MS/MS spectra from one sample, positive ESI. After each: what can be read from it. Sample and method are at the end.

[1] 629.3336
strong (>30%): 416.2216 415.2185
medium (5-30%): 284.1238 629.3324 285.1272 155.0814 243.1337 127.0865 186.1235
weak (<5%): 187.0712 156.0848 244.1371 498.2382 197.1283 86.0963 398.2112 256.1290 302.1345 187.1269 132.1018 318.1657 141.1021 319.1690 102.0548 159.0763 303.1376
Ion C27H46N7O10+, likely [M+H]+ of C27H45N7O10; structure open. What was isolated is the M+1 isotope of that ion. Retention time: 4.8 min.

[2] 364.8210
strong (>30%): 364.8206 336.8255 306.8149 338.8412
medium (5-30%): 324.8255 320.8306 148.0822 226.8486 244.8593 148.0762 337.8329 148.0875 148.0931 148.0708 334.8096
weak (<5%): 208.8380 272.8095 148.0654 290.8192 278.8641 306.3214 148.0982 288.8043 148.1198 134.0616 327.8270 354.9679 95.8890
Likely inorganic or metal-containing ion. Retention time: 0.2 min.

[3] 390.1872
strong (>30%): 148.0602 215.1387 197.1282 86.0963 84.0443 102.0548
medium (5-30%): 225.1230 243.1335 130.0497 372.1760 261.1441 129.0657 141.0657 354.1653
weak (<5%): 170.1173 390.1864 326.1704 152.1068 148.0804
Tentatively Glu-Leu-Glu, CC(C)CC(NC(=O)C(N)CCC(=O)O)C(=O)NC(CCC(=O)O)C(=O)O or a related isomer (C16H27N3O8, [M+H]+). Likely class: Polypeptides. Retention time: 2.1 min.
Ranked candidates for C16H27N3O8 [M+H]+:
- 62% Glu-Leu-Glu, CC(C)CC(NC(=O)C(N)CCC(=O)O)C(=O)NC(CCC(=O)O)C(=O)O
- 4% Glu-Ile-Glu, CCC(C)C(NC(=O)C(N)CCC(=O)O)C(=O)NC(CCC(=O)O)C(=O)O
- 34% something else
Assigned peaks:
- 84.0443 C4H6NO+
- 86.0963 C5H12N+
- 102.0548 C4H8NO2+
- 129.0657 C5H9N2O2+
- 130.0497 C5H8NO3+
- 141.0657 C6H9N2O2+
- 170.1173 C9H16NO2+
- 197.1282 C10H17N2O2+ loss of C6H11NO6
- 215.1387 C10H19N2O3+ loss of C6H9NO5
- 225.1230 C11H17N2O3+ loss of C5H11NO5
- 243.1335 C11H19N2O4+ loss of C5H9NO4
- 261.1441 C11H21N2O5+ loss of C5H7NO3
- 354.1653 C16H24N3O6+ loss of 2 H2O
- 372.1760 C16H26N3O7+ loss of H2O
- 390.1864 C16H28N3O8+ (precursor)

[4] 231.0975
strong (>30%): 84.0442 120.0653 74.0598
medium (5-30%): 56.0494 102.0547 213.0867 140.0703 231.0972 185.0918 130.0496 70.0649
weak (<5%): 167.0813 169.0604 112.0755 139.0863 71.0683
Tentatively Glu-Thr, CC(O)C(NC(=O)C(N)CCC(=O)O)C(=O)O or a related isomer (C9H16N2O6, [M+H-H2O]+). Likely class: Carboxylic acids and derivatives. Retention time: 2.0 min.
Ranked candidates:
- 25% CC(O)C(NC(=O)C1CCC(=O)N1)C(=O)O as [M+H]+
- 20% Glu-Thr, CC(O)C(NC(=O)C(N)CCC(=O)O)C(=O)O as [M+H-H2O]+
- 4% gamma-glutamylthreonine, CC(O)C(NC(=O)CCC(N)C(=O)O)C(=O)O as [M+H-H2O]+
- 51% something else
Assigned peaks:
- 56.0494 C3H6N+ loss of C6H9NO5
- 70.0649 C4H8N+ loss of C5H7NO5
- 74.0598 C3H8NO+ loss of C6H7NO4
- 84.0442 C4H6NO+ loss of C5H9NO4
- 102.0547 C4H8NO2+ loss of C5H7NO3
- 120.0653 C4H10NO3+ loss of C5H5NO2
- 130.0496 C5H8NO3+ loss of C4H7NO2
- 140.0703 C7H10NO2+ loss of C2H5NO3
- 167.0813 C8H11N2O2+ loss of CH2O2 + H2O
- 169.0604 C7H9N2O3+ loss of C2H6O2
- 185.0918 C8H13N2O3+ loss of CH2O2
- 213.0867 C9H13N2O4+ loss of H2O
- 231.0972 C9H15N2O5+ (precursor)

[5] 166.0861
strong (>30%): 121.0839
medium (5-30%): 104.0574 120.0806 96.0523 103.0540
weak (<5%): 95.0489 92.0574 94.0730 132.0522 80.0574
Ion formula C9H12NO2+; adduct and structure open. Much of the strong signal is not assigned to this ion. Retention time: 2.3 min.

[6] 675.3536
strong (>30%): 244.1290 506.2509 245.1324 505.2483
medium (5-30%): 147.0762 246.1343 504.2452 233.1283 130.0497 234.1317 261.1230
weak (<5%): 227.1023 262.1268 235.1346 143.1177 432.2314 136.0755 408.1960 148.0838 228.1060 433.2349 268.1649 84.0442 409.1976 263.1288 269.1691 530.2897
Ion C32H48N7O9+, likely [M+H]+ of C32H47N7O9; structure open. What was isolated is the M+1 isotope of that ion. Retention time: 4.4 min.

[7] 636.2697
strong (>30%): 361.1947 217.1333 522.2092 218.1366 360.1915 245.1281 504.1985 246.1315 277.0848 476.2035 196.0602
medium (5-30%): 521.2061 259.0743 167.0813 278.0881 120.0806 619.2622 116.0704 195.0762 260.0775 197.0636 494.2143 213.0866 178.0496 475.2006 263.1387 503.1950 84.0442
Ion C29H42N5O9S+, likely [M+H]+ of C29H41N5O9S; structure open. Likely class: Polypeptides. A better scan would help confirm this. Retention time: 5.4 min.
Ranked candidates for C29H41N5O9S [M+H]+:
- 20% CS(=O)CCC(NC(=O)C(N)CCC(=O)O)C(=O)N1CCCC1C(=O)NC(Cc1ccccc1)C(=O)N1CCCC1C(=O)O (in silico)
- 80% something else
Assigned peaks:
- 84.0442 C4H6NO+
- 116.0704 C5H10NO2+
- 120.0806 C8H10N+
- 167.0813 C8H11N2O2+
- 178.0496 C9H8NO3+
- 195.0762 C9H11N2O3+
- 196.0602 C9H10NO4+
- 213.0866 C9H13N2O4+
- 217.1333 C13H17N2O+
- 245.1281 C14H17N2O2+
- 246.1315 C15H20NS+
- 260.0775 C11H10N5O3+
- 263.1387 C14H19N2O3+
- 475.2006 C23H31N4O5S+ loss of C6H11NO4
- 494.2143 C26H30N4O6+•
- 503.1950 C24H31N4O6S+ loss of C5H11NO3
- 504.1985 C24H30N3O9+ loss of C5H12N2S
- 521.2061 C24H33N4O7S+ loss of C5H9NO2
- 522.2092 C27H30N4O7+•

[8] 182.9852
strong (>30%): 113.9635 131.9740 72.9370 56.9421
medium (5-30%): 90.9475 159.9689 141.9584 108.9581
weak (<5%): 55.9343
Likely inorganic or metal-containing ion. Retention time: 0.7 min.

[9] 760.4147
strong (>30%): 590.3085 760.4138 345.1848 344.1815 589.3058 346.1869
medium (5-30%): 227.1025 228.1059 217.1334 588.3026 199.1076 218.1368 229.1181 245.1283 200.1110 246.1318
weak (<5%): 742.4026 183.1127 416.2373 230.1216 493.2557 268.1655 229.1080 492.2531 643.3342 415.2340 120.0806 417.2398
Tentative composition C37H56N7O10+. What was isolated is the M+2 isotope of that ion. Retention time: 7.1 min.

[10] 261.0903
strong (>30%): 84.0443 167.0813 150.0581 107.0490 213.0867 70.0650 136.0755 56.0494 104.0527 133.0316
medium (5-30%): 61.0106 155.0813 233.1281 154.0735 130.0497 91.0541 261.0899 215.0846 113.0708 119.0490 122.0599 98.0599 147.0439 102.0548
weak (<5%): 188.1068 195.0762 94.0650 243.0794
[M+H]+ of C10H16N2O4S; probably PyroGlu-Met, CSCCC(NC(=O)C1CCC(=O)N1)C(=O)O or a near isomer. Likely class: Carboxylic acids and derivatives. Retention time: 4.4 min.
Ranked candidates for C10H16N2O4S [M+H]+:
- 72% PyroGlu-Met, CSCCC(NC(=O)C1CCC(=O)N1)C(=O)O
- 28% something else
Assigned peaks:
- 56.0494 C3H6N+
- 61.0106 C2H5S+
- 70.0650 C4H8N+ loss of C6H9NO4S
- 84.0443 C4H6NO+ loss of C6H11NO3S
- 91.0541 C7H7+ loss of C3H10N2O4S
- 98.0599 C5H8NO+ loss of C5H9NO3S
- 102.0548 C4H8NO2+ loss of C6H9NO2S
- 104.0527 C4H10NS+ loss of C6H7NO4
- 107.0490 C7H7O+ loss of C3H10N2O3S
- 113.0708 C5H9N2O+ loss of C5H8O3S
- 119.0490 C8H7O+ loss of C2H10N2O3S
- 122.0599 C7H8NO+ loss of C3H9NO3S
- 130.0497 C5H8NO3+ loss of C5H9NOS
- 133.0316 C5H9O2S+ loss of C5H8N2O2
- 136.0755 C8H10NO+ loss of C2H7NO3S
- 147.0439 C9H7O2+ loss of CH10N2O2S
- 150.0581 C5H12NO2S+ loss of C5H5NO2
- 154.0735 C7H10N2O2+•
- 155.0813 C7H11N2O2+ loss of C3H6O2S
- 167.0813 C8H11N2O2+ loss of C2H6O2S
- 195.0762 C9H11N2O3+ loss of CH6OS
- 213.0867 C9H13N2O4+ loss of CH4S
- 215.0846 C9H15N2O2S+ loss of CH2O2
- 261.0899 C10H17N2O4S+ (precursor)

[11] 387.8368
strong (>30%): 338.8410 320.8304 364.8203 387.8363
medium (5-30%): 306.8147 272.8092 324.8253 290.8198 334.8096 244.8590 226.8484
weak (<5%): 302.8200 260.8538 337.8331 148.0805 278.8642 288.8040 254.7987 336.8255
Likely inorganic or metal-containing ion. Retention time: 3.0 min.

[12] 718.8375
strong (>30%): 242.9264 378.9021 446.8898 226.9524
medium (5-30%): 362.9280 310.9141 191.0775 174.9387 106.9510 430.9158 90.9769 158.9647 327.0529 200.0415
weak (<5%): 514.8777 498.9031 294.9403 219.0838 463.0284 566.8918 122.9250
Probably not a sample metabolite as such: salt cluster ion, C10H10O20Na10K+. Retention time: 1.1 min.

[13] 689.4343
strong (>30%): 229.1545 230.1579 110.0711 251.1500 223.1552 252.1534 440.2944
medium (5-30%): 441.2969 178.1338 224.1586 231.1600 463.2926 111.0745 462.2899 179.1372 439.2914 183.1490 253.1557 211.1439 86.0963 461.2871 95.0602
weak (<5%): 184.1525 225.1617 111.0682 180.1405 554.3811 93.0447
Tentatively CC(C)CC(N)C(=O)NC(Cc1cnc[nH]1)C(=O)NC(CC(C)C)C(=O)N1CCCC1C(=O)NC(CC(C)C)C(=O)N1CCCC1C(=O)O or a related isomer (C34H56N8O7, [M+H]+). Retention time: 6.7 min.
Assigned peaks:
- 86.0963 C5H12N+
- 95.0602 C5H7N2+
- 110.0711 C5H8N3+
- 178.1338 C10H16N3+
- 183.1490 C10H19N2O+
- 211.1439 C11H19N2O2+
- 223.1552 C11H19N4O+
- 229.1545 C11H21N2O3+
- 251.1500 C12H19N4O2+
- 441.2969 C24H37N6O2+
- 461.2871 C23H37N6O4+
- 462.2899 C18H38N8O6+•

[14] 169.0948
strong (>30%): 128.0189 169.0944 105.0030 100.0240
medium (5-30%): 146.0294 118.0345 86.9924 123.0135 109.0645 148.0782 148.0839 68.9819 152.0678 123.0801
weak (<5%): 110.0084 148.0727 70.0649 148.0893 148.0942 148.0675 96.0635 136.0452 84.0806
Probably not a sample metabolite as such: magnesium adduct ion, MgC7H15NO2+. Retention time: 0.8 min.

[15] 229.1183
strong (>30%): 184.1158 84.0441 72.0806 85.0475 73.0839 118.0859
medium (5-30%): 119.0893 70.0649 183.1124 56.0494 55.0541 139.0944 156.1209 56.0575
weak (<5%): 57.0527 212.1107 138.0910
Ion formula C10H17N2O4+; adduct and structure open. Possibly formed in the source. Much of the strong signal is not assigned to this ion. Retention time: 4.1 min.

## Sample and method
Source: Escherichia coli
Mass spectrometer: Orbitrap Fusion Lumos
Preparation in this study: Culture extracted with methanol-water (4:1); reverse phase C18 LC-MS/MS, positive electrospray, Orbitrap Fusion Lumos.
Bile acid set: unconjugated (CD)
Extract: methanol-water (4:1)
Genotype: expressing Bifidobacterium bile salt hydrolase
Strain: BL21(DE3)
Method: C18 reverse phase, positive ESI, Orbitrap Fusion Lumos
Material: bacterial culture
Treatment: untreated
Title: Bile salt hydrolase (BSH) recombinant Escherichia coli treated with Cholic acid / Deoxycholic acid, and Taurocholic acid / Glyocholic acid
